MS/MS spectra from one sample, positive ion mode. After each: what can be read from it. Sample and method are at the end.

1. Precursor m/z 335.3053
57.0703 49 C4H9+
69.0450 100 C3H5N2+
72.9206 4
165.9883 6
307.2086 4
335.3050 81 C21H39N2O+ precursor
What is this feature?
C21H39N2O+; most likely C21H38N2O as [M+H]+. No structure assigned. RT 366 s.
Structure candidates for C21H38N2O [M+H]+, most likely first: 1-imidazol-1-yloctadecan-1-one, CCCCCCCCCCCCCCCCCC(=O)n1ccnc1 (0.06); 1-(3-cyclohexyl-3-nonoxypropyl)imidazole, CCCCCCCCCOC(CCn1ccnc1)C1CCCCC1 (0.04); none of these (0.90)

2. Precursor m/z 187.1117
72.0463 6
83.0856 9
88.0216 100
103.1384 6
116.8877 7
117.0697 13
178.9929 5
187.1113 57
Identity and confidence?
Ion formula C13H15O+; adduct and structure open. A better scan would help confirm this. RT 366 s.

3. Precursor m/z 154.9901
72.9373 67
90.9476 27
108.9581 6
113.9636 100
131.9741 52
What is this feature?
Reads as inorganic or metal-containing ion. RT 361 s.

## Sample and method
Organism or sample type: Rattus norvegicus
MS platform: Q Exactive
Preparation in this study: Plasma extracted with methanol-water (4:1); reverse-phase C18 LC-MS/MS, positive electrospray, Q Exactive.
Study design: Rat plasma metabolomics from a sleep study in Sprague-Dawley rats. Design crosses diet (prebiotic vs control chow), circadian disruption (CDR vs normal light-dark cycle) and social defeat (SD vs home cage control).
Material: blood plasma
Treatment: control diet
Time: day 60
Strain: Sprague-Dawley
Latitude and longitude as deposited: 40.10 N, 102.50 W
Extract: methanol-water (4:1)
Method: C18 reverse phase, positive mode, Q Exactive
Light cycle: circadian disruption
Dataset: ONR Primary - Rat - plasma
MassIVE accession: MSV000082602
